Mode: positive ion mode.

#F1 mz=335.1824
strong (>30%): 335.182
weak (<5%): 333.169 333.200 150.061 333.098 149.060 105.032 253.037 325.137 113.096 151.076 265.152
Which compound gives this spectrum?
Best ion formula, uncertain: C17H28NaO5+. Another ion of the same compound would help confirm this. Retention time: 3.7 min.

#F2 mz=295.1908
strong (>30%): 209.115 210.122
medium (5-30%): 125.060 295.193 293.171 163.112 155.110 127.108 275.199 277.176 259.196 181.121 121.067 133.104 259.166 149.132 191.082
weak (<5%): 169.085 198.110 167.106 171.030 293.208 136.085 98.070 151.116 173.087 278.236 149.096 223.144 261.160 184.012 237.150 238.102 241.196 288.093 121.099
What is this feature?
Composition C17H27O4+; not identified further. A better scan would help confirm this. Retention time: 3.7 min.

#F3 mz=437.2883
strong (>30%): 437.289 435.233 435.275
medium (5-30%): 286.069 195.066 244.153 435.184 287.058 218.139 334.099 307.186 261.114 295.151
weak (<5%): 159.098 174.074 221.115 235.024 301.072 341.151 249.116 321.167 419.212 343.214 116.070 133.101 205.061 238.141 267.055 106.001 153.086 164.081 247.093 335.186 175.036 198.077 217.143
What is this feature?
Fragments with one fitting formula: 133.101 C10H13+, 116.070 C5H10NO2+. Retention time: 3.7 min.

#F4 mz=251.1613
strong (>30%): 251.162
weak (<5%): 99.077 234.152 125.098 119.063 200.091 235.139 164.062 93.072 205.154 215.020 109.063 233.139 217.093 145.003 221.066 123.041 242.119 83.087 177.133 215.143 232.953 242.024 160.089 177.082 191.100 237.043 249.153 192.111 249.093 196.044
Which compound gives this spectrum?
Best ion formula, uncertain: C13H24NaO3+. A better scan would help confirm this. Retention time: 3.7 min.

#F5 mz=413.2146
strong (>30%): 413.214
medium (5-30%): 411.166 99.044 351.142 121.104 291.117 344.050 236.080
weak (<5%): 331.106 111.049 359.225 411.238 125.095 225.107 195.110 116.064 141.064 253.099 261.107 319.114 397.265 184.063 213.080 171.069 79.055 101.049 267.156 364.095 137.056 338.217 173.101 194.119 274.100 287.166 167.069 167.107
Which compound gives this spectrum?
Composition C19H34NaO8+; not identified further. Another ion of the same compound would help confirm this. Retention time: 3.8 min.

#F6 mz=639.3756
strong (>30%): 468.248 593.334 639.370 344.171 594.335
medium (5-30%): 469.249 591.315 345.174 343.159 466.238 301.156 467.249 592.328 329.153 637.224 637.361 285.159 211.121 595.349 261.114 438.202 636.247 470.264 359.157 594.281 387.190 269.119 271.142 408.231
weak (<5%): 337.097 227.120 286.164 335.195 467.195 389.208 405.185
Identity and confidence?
C35H51N4O7+; most likely C35H50N4O7 as [M+H]+. No structure assigned. Confidence 0.76. Retention time: 3.8 min.
Annotated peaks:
  211.121: C14H15N2+
  261.114: C16H13N4+
  271.142: C16H19N2O2+
  285.159: C17H21N2O2+
  286.164: C14H24NO5+
  301.156: C20H19N3+•
  329.153: C23H21O2+
  335.195: C18H27N2O4+
  337.097: C22H13N2O2+
  343.159: C14H23N4O6+
  344.171: C16H26NO7+
  359.157: C14H23N4O7+
  387.190: C21H27N2O5+
  438.202: C24H28N3O5+
  467.249: C22H35N4O7+
  468.248: C26H34N3O5+
  470.264: C26H36N3O5+
  591.315: C33H43N4O6+
  593.334: C33H45N4O6+
  595.349: C33H47N4O6+
  639.370: C35H51N4O7+ (precursor)

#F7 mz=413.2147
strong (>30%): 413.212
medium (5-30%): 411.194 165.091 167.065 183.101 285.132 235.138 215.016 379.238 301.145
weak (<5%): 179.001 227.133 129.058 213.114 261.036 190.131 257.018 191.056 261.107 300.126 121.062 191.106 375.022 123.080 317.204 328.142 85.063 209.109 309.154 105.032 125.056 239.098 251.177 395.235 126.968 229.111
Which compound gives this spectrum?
Composition C19H34NaO8+; not identified further. Another ion of the same compound would help confirm this. Retention time: 3.8 min.

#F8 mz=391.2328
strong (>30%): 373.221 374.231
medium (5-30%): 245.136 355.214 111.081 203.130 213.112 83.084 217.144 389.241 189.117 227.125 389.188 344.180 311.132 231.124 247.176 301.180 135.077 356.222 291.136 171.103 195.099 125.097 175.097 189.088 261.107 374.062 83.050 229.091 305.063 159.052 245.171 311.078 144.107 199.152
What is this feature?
C20H31N4O4+; most likely C20H30N4O4 as [M+H]+. No structure assigned. A better scan would help confirm this. Confidence 0.72. Retention time: 3.8 min.
Annotated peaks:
  125.097: C8H13O+
  203.130: C13H17NO+•
  213.112: C11H17O4+
  217.144: C12H17N4+
  227.125: C10H17N3O3+•
  231.124: C12H15N4O+
  247.176: C10H23N4O3+
  373.221: C20H29N4O3+
  374.231: C20H30N4O3+•

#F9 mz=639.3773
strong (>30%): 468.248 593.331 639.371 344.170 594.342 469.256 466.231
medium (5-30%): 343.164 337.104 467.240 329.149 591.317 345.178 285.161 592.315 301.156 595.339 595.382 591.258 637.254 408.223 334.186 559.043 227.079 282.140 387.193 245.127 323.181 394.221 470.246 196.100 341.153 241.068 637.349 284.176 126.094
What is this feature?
C35H51N4O7+; most likely C35H50N4O7 as [M+H]+. No structure assigned. Confidence 0.75. Retention time: 3.8 min.
Annotated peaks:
  245.127: C14H17N2O2+
  301.156: C20H19N3+•
  323.181: C13H27N2O7+
  329.149: C18H21N2O4+
  334.186: C15H28NO7+
  337.104: C15H17N2O7+
  341.153: C24H21O2+
  343.164: C19H23N2O4+
  344.170: C16H26NO7+
  345.178: C19H25N2O4+
  394.221: C21H32NO6+
  466.231: C26H32N3O5+
  467.240: C28H35O6+
  468.248: C26H34N3O5+
  469.256: C28H37O6+
  591.317: C33H43N4O6+
  592.315: C34H44N2O7+•
  593.331: C33H45N4O6+
  595.382: C34H51N4O5+
  639.371: C35H51N4O7+ (precursor)

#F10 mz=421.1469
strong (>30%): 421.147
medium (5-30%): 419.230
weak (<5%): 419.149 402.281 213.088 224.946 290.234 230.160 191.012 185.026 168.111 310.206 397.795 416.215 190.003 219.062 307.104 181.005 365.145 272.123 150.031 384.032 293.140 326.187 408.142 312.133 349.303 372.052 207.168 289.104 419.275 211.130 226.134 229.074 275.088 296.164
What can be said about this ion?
Best ion formula, uncertain: C20H22N4NaO5+. Another ion of the same compound would help confirm this. Retention time: 3.8 min.

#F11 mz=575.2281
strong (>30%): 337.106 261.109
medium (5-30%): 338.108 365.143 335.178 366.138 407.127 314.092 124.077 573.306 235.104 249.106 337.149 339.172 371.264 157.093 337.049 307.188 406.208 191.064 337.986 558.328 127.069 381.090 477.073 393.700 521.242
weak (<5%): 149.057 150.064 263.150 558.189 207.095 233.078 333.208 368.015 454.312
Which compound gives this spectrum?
Best ion formula, uncertain: C31H36NaO9+. A better scan would help confirm this. Confidence 0.65. Retention time: 3.8 min.
Annotated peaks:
  149.057: C7H10NaO2+
  233.078: C11H14NaO4+
  261.109: C13H18NaO4+
  337.106: C20H17O5+
  337.149: C14H25O9+

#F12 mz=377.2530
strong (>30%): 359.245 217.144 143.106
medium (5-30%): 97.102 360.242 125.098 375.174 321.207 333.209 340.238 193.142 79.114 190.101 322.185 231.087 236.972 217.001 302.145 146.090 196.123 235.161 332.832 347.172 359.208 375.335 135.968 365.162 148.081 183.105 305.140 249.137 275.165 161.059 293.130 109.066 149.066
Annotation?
C19H37O7+; most likely C19H36O7 as [M+H]+. No structure assigned. Retention time: 3.8 min.

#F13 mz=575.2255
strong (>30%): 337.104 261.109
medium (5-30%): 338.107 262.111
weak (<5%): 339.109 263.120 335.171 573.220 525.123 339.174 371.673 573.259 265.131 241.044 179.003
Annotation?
Best ion formula, uncertain: C31H36NaO9+. Confidence 0.60. Retention time: 3.9 min.
Annotated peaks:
  261.109: C13H18NaO4+

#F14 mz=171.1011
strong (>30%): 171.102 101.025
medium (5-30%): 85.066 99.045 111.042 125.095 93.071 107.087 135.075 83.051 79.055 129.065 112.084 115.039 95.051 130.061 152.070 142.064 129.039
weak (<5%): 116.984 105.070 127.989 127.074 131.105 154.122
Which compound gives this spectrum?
Composition C9H15O3+; not identified further. A better scan would help confirm this. Retention time: 3.9 min.

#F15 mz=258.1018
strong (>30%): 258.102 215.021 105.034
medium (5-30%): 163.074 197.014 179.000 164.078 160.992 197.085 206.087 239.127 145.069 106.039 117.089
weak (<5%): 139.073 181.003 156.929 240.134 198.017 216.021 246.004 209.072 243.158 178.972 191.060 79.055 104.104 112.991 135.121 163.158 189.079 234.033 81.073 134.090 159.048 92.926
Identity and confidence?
Reads as calcium adduct ion (CaC10H20NO4+). Confidence 0.52. Retention time: 4.0 min.

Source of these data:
Species: Homo sapiens
Mass spectrometer: maXis
Material: feces
Study: Danone fermentation study
